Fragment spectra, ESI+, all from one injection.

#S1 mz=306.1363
86.097; 7.5% C5H12N+ | 88.039; 12.8% C3H6NO2+ | 93.070; 11.7% C7H9+ | 107.086; 100.0% C8H11+ | 121.101; 14.5% C9H13+ | 122.027; 28.5% C3H8NO2S+ | 123.080; 10.9% C8H11O+ | 130.050; 8.1% C5H8NO3+ | 141.091; 7.2% C8H13O2+ | 149.096; 71.0% C10H13O+ | 167.107; 32.5% C10H15O2+ | 202.108; 10.2% C9H16NO4+ | 272.025; 6.9% | 288.126; 9.7% C13H22NO4S+ (loss of H2O)
ID: Ion C13H24NO5S+, likely [M+H]+ of C13H23NO5S; structure open. (p = 0.90). RT = 2.4 min

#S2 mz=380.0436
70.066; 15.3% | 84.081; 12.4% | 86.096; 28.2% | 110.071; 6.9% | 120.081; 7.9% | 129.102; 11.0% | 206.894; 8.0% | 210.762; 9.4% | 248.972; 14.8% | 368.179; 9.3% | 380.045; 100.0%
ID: Fragments with one fitting formula: 129.102 C6H13N2O+, 120.081 C8H10N+, 110.071 C5H8N3+, 86.096 C5H12N+, 84.081 C5H10N+, 70.066 C4H8N+. No confident formula. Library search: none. RT = 2.4 min

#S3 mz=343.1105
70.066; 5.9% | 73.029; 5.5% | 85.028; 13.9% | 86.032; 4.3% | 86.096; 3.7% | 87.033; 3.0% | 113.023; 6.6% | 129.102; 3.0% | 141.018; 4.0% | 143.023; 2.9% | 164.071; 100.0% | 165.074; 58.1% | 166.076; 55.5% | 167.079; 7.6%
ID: Fragments with one fitting formula: 113.023 C5H5O3+, 85.028 C4H5O2+, 73.029 C3H5O2+, 70.066 C4H8N+. No confident formula. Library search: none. RT = 2.4 min

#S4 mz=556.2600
70.065; 100.0% C4H8N+ | 72.081; 8.8% C4H10N+ | 84.081; 8.3% C5H10N+ | 86.096; 9.0% C5H12N+ | 129.102; 5.3% C6H13N2O+ | 133.001; 5.1% C4H2N2NaO2+ | 197.128; 16.6% C10H17N2O2+ | 199.108; 4.6% C9H15N2O3+ | 217.118; 67.0% C9H17N2O4+ | 326.130; 4.5% C9H20N5O8+ | 380.046; 8.0% | 406.780; 5.2% | 429.003; 4.5% | 485.851; 4.6%
ID: Best ion formula, uncertain: C22H39N5NaO10+. This ion alone may not settle the call. (p = 0.76). RT = 2.4 min

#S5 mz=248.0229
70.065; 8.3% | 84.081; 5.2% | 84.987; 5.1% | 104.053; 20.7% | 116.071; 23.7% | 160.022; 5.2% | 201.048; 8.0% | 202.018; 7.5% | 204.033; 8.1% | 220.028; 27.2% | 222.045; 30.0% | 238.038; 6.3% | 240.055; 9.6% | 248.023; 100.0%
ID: Mass differences fit CO to 220.028, CO2 to 204.033, CH2O2 to 202.018. Fragments with one fitting formula: 70.065 C4H8N+. No confident formula. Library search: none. RT = 2.4 min

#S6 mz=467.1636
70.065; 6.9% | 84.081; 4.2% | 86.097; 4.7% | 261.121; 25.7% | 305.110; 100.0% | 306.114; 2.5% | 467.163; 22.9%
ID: Mass differences fit C6H10O5 to 305.110. Fragments with one fitting formula: 70.065 C4H8N+. No confident formula. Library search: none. RT = 2.4 min

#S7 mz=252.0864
82.065; 36.4% C5H8N+ | 84.081; 33.9% C5H10N+ | 94.065; 25.5% C6H8N+ | 120.081; 29.9% C8H10N+ | 128.071; 22.3% C6H10NO2+ | 134.096; 46.9% C9H12N+ | 145.028; 42.2% C9H5O2+ | 146.096; 46.2% C10H12N+ | 148.112; 76.0% | 174.091; 13.3% C11H12NO+ (loss of CH2O4) | 177.054; 100.0% C10H9O3+ (loss of C2H5NO2) | 177.102; 12.0% | 192.102; 83.3% | 193.106; 12.6%
ID: Ion C12H14NO5+, likely [M+H]+ of C12H13NO5; structure open. (p = 0.71). RT = 2.4 min.
Structure candidates for C12H13NO5 [M+H]+, most likely first: N-feruloylglycine, COc1cc(C=CC(=O)NCC(=O)O)ccc1O, p=0.39 | Cc1cc2c(cc1C(=O)NCC(=O)O)OCCO2, p=0.07 | Prolipyrone C, CC(=CC(=O)NCC(=O)O)c1ccc(C)c(=O)o1, p=0.04 | not listed, p=0.50

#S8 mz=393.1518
70.065; 11.0% C4H8N+ | 204.088; 7.6% C9H10N5O+ | 216.088; 100.0% C10H10N5O+ | 230.103; 10.3% | 240.088; 28.1% C12H10N5O+ | 241.141; 6.9% C9H17N6O2+ | 246.099; 6.6% C11H12N5O2+ | 248.972; 21.6% | 253.003; 8.6% | 272.114; 8.0% C13H14N5O2+ | 277.002; 12.8% | 300.109; 95.5% C14H14N5O3+ (loss of C2H7NO3) | 301.112; 7.6% | 393.151; 26.7% C16H21N6O6+ (precursor)
ID: Tentatively COC(=O)NC(C(=O)OC)C(O)Cc1c(C)nc2n(C)c3nc[nH]c3c(=O)n12 (C16H20N6O6, [M+H]+). (p = 0.65). RT = 2.4 min.
Structure candidates for C16H20N6O6 [M+H]+, most likely first: COC(=O)NC(C(=O)OC)C(O)Cc1c(C)nc2n(C)c3nc[nH]c3c(=O)n12, p=0.65 | COC(=O)NC(CC(O)c1c(C)nc2n(C)c3nc[nH]c3c(=O)n12)C(=O)OC (in silico), p=0.03 | not listed, p=0.32

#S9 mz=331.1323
60.081; 5.0% C3H10N+ | 70.065; 5.2% C4H8N+ | 84.081; 34.8% C5H10N+ | 85.028; 29.2% C4H5O2+ | 86.096; 12.2% C5H12N+ | 95.085; 4.6% C7H11+ | 123.080; 22.9% C8H11O+ | 124.084; 4.8% | 126.091; 4.6% C7H12NO+ | 128.071; 38.2% C6H10NO2+ | 130.086; 13.0% C6H12NO2+ | 151.075; 22.7% C9H11O2+ | 169.086; 9.3% C9H13O3+ | 331.132; 100.0% C14H23N2O5S+ (precursor)
ID: Ion C14H23N2O5S+, likely [M+H]+ of C14H22N2O5S; structure open. (p = 0.79). RT = 2.4 min.
Structure candidates for C14H22N2O5S [M+H]+, most likely first: O=C(O)C1CCCN(S(=O)(=O)NC2C3CC4COC2C4C3)C1, p=0.19 | CC(CCc1ccco1)NS(=O)(=O)N1CCC(C(=O)O)CC1, p=0.06 | not listed, p=0.75

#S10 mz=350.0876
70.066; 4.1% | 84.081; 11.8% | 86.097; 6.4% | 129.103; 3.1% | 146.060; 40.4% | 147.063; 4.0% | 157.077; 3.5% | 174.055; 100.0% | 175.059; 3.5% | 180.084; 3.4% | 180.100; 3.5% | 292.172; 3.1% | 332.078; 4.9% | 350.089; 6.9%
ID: Mass differences fit C6H8O6 to 174.055. Fragments with one fitting formula: 86.097 C5H12N+, 84.081 C5H10N+. Tentative formulas, best first: C14H18ClN3NaO4+ 0.08. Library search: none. RT = 2.4 min

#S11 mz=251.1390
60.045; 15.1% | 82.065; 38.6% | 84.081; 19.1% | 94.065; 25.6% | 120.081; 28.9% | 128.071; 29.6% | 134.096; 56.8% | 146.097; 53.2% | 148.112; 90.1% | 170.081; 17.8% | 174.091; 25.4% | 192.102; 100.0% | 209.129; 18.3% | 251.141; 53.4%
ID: Mass differences fit C2H2O to 209.129. Tentative formulas, best first: C13H19N2O3+ 0.69. The first would be C13H18N2O3 as [M+H]+. Assuming C13H19N2O3+: fragment formulas: 209.129 C11H17N2O2+, 192.102 C11H14NO2+, 174.091 C11H12NO+, 170.081 C8H12NO3+, 148.112 C10H14N+, 146.097 C10H12N+, 134.096 C9H12N+, 128.071 C6H10NO2+, 120.081 C8H10N+, 94.065 C6H8N+, 84.081 C5H10N+, 82.065 C5H8N+, 60.045 C2H6NO+. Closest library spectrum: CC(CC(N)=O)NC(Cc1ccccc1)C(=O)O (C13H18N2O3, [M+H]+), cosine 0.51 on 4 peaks; too weak to name it. RT = 2.4 min

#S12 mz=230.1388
60.081; 4.1% C3H10N+ | 70.065; 22.2% C4H8N+ | 76.040; 4.1% C2H6NO2+ | 86.096; 7.6% C5H12N+ | 93.070; 4.0% C7H9+ | 109.101; 100.0% C8H13+ | 127.033; 27.9% | 137.096; 4.7% C9H13O+ (loss of C2H7NO3) | 155.107; 5.6% C9H15O2+ (loss of C2H5NO2) | 186.106; 3.9% | 204.091; 4.6% | 220.029; 7.8% | 222.044; 4.4% | 230.140; 5.1% C11H20NO4+ (precursor)
ID: Best ion formula, uncertain: C11H20NO4+. (p = 0.85). RT = 2.5 min.
Structure candidates for C11H19NO4 [M+H]+, most likely first: CC(=O)CCCCCCC(=O)NCC(=O)O (in silico), p=0.07 | CCC1OC1CCCCC(=O)NCC(=O)O (in silico), p=0.03 | not listed, p=0.90

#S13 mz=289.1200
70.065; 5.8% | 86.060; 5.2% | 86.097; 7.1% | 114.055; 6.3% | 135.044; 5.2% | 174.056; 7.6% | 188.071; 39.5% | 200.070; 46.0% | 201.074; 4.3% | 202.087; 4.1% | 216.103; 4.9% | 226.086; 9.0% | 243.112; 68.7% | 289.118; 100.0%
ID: Fragments with one fitting formula: 114.055 C5H8NO2+, 86.097 C5H12N+, 86.060 C4H8NO+, 70.065 C4H8N+. No confident formula. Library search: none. RT = 2.5 min

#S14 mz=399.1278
70.065; 23.8% C4H8N+ | 72.081; 3.4% C4H10N+ | 84.081; 6.5% C5H10N+ | 86.097; 15.0% C5H12N+ | 110.071; 13.0% C5H8N3+ | 112.044; 2.8% | 129.103; 4.3% C6H13N2O+ | 181.013; 3.1% | 279.085; 15.0% | 399.127; 100.0% C17H20N4NaO6+ (precursor)
ID: Tentatively Riboflavin, Cc1cc2nc3c(=O)[nH]c(=O)nc-3n(CC(O)C(O)C(O)CO)c2cc1C (C17H20N4O6, [M+Na]+). (p = 0.70). RT = 2.5 min.
Structure candidates for C17H20N4O6 [M+Na]+, most likely first: Riboflavin, Cc1cc2nc3c(=O)[nH]c(=O)nc-3n(CC(O)C(O)C(O)CO)c2cc1C, p=0.70 | not listed, p=0.30

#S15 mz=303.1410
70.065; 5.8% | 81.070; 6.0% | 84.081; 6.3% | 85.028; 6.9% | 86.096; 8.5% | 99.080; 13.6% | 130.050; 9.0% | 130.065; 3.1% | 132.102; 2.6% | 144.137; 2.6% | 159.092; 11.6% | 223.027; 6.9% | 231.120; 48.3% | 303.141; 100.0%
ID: Fragments with one fitting formula: 159.092 C10H11N2+, 132.102 C6H14NO2+, 130.065 C9H8N+, 130.050 C5H8NO3+, 99.080 C6H11O+, 86.096 C5H12N+, 85.028 C4H5O2+, 84.081 C5H10N+, 81.070 C6H9+, 70.065 C4H8N+. Tentative formulas, best first: C10H19N6O5+ 0.17. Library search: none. RT = 2.5 min

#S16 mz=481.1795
70.065; 23.0% C4H8N+ | 72.081; 6.1% C4H10N+ | 84.045; 2.9% C4H6NO+ | 84.081; 4.9% C5H10N+ | 86.097; 16.5% C5H12N+ | 120.081; 4.2% C8H10N+ | 129.102; 10.3% C6H13N2O+ | 214.766; 2.7% | 231.110; 14.7% C11H16N2NaO2+ | 237.216; 2.7% | 319.127; 26.8% C14H20N2NaO5+ | 393.163; 18.2% C17H26N2NaO7+ (loss of C3H4O3) | 394.152; 4.3% C19H24NO8+ (loss of CH6NNaO2) | 481.179; 100.0% C20H30N2NaO10+ (precursor)
ID: Best ion formula, uncertain: C20H30N2NaO10+. (p = 0.63). RT = 2.5 min

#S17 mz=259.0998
76.039; 9.8% | 79.054; 12.7% C6H7+ | 85.029; 10.6% C4H5O2+ | 91.054; 18.6% C7H7+ | 93.070; 44.3% C7H9+ | 107.049; 11.5% C7H7O+ | 107.086; 27.7% C8H11+ | 117.070; 22.3% C9H9+ | 121.065; 34.9% C8H9O+ | 135.080; 100.0% C9H11O+ | 153.091; 11.3% C9H13O2+ | 163.075; 65.4% C10H11O2+ (loss of C2H8O2S) | 181.086; 25.6% C10H13O3+ (loss of C2H6OS) | 195.091; 20.2%
ID: Best ion formula, uncertain: C12H19O4S+. (p = 0.61). RT = 2.5 min

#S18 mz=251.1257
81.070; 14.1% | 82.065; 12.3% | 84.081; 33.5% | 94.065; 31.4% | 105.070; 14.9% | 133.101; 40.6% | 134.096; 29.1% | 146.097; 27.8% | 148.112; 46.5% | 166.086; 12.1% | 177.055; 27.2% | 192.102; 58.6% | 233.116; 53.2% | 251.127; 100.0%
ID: Mass differences fit H2O to 233.116. Fragments with one fitting formula: 148.112 C10H14N+, 146.097 C10H12N+, 134.096 C9H12N+, 94.065 C6H8N+, 84.081 C5H10N+, 82.065 C5H8N+, 81.070 C6H9+. No confident formula. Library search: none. RT = 2.5 min

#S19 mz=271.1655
56.050; 9.2% C3H6N+ | 67.055; 10.2% C5H7+ | 69.070; 9.8% C5H9+ | 70.066; 9.7% C4H8N+ | 81.070; 7.9% C6H9+ | 84.081; 10.0% C5H10N+ | 109.101; 31.9% C8H13+ | 137.096; 34.0% C9H13O+ | 146.060; 37.9% C9H8NO+ | 154.123; 100.0% C9H16NO+ | 172.133; 26.4% C9H18NO2+ (loss of C4H5NO2) | 211.132; 23.7% C12H19O3+ (loss of CH4N2O) | 248.022; 33.7% | 266.033; 14.2%
ID: Best ion formula, uncertain: C13H23N2O4+. This ion alone may not settle the call. (p = 0.82). RT = 2.5 min

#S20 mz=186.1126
55.055; 6.4% C4H7+ | 70.065; 12.9% C4H8N+ | 72.081; 15.5% C4H10N+ | 83.086; 100.0% C6H11+ | 86.096; 5.7% C5H12N+ | 88.022; 12.6% | 111.081; 13.0% C7H11O+ (loss of C2H5NO2) | 125.059; 24.1% C7H9O2+ (loss of C2H7NO) | 126.063; 6.4% | 140.143; 11.2% | 145.028; 15.8% | 146.060; 10.0% | 153.054; 31.1% | 154.058; 11.5%
ID: Ion C9H16NO3+, likely [M+H]+ of C9H15NO3; structure open. (p = 0.76). RT = 2.5 min

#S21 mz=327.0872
70.065; 5.1% C4H8N+ | 84.081; 7.9% C5H10N+ | 85.028; 11.3% C4H5O2+ | 147.081; 2.5% | 165.022; 2.8% | 182.049; 74.1% C6H8N5S+ | 208.029; 100.0% C7H6N5OS+ | 209.032; 2.4% | 327.086; 10.7% C11H15N6O4S+ (precursor)
ID: Tentatively CSc1nc(NC(=O)NC(C(=O)O)C(C)O)c2[nH]cnc2n1 (C11H14N6O4S, [M+H]+). (p = 0.56). RT = 2.5 min.
Structure candidates for C11H14N6O4S [M+H]+, most likely first: CSc1nc(NC(=O)NC(C(=O)O)C(C)O)c2[nH]cnc2n1, p=0.56 | not listed, p=0.44

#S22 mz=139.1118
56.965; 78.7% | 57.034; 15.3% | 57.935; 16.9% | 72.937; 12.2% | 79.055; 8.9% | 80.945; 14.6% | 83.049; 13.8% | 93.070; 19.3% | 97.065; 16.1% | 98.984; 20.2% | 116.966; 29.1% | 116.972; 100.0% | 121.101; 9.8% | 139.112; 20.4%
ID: The ion is C9H15O+. Some main peaks are unassigned, so the spectrum may be mixed. RT = 2.5 min

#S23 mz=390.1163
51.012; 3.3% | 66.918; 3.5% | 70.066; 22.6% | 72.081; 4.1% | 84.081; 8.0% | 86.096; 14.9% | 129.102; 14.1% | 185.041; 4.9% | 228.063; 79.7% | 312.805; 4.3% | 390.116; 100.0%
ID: Mass differences fit C6H10O5 to 228.063. Fragments with one fitting formula: 129.102 C6H13N2O+, 86.096 C5H12N+, 84.081 C5H10N+, 72.081 C4H10N+, 70.066 C4H8N+. No confident formula. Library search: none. RT = 2.5 min

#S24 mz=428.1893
70.065; 12.7% C4H8N+ | 72.081; 2.0% | 84.081; 4.9% C5H10N+ | 86.097; 6.6% C5H12N+ | 184.074; 2.0% | 203.052; 13.8% C6H12NaO6+ | 248.126; 100.0% C12H19NNaO3+ | 249.129; 5.1% | 250.141; 11.4% C12H21NNaO3+ | 253.097; 5.4% | 428.189; 40.3% C18H31NNaO9+ (precursor)
ID: Ion C18H31NNaO9+, likely [M+Na]+ of C18H31NO9; structure open. (p = 0.90). RT = 2.6 min

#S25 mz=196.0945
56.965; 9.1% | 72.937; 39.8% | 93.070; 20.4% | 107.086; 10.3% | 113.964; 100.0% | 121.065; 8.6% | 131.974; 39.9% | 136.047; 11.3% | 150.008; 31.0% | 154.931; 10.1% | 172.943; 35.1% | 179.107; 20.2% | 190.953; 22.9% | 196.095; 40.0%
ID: Reads as inorganic or metal-containing ion. This scan alone may not settle the call. (p = 0.78). RT = 2.6 min

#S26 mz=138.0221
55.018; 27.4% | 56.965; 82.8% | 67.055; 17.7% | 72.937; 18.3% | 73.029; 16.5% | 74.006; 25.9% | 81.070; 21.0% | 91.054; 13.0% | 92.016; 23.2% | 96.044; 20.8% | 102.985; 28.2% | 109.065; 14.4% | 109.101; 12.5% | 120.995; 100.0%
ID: Ion C3H8NO3S+, likely [M+H]+ of C3H7NO3S; structure open. RT = 2.6 min

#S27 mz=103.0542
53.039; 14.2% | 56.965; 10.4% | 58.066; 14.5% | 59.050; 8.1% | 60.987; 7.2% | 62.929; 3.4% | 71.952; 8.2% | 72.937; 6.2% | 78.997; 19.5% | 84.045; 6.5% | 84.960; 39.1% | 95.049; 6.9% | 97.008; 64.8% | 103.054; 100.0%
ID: The ion is C8H7+. This ion alone may not settle the call. Some main peaks are unassigned, so the spectrum may be mixed. RT = 2.6 min

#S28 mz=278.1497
84.045; 45.7% C4H6NO+ | 86.097; 18.6% C5H12N+ | 120.081; 100.0% C8H10N+ | 121.084; 21.8% | 130.049; 3.5% | 130.065; 4.5% C9H8N+ | 148.112; 6.3% C10H14N+ | 166.086; 50.6% C9H12NO2+ | 167.090; 7.6% | 175.123; 4.9% C11H15N2+ | 186.092; 3.4% | 218.083; 3.5% | 231.113; 26.3% C13H15N2O2+ (loss of CH5NO) | 232.118; 4.2%
ID: Best ion formula, uncertain: C14H20N3O3+. (p = 0.55). RT = 2.6 min

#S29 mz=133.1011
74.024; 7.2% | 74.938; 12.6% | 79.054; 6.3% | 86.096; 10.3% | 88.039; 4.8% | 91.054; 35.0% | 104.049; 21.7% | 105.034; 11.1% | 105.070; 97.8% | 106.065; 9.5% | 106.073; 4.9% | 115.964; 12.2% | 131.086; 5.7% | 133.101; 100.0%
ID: Mass differences fit C2H4 to 105.070, C3H6 to 91.054. Fragments with one fitting formula: 131.086 C10H11+, 105.070 C8H9+, 91.054 C7H7+, 79.054 C6H7+. No confident formula. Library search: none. RT = 2.6 min

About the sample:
Organism or sample type: Mus musculus
Instrument: Q Exactive
Material: kidney
Method: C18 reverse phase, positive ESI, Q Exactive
Sex: female
Extract: methanol-water (1:1)
Dataset: ABX 3D Mouse Plates 17-21
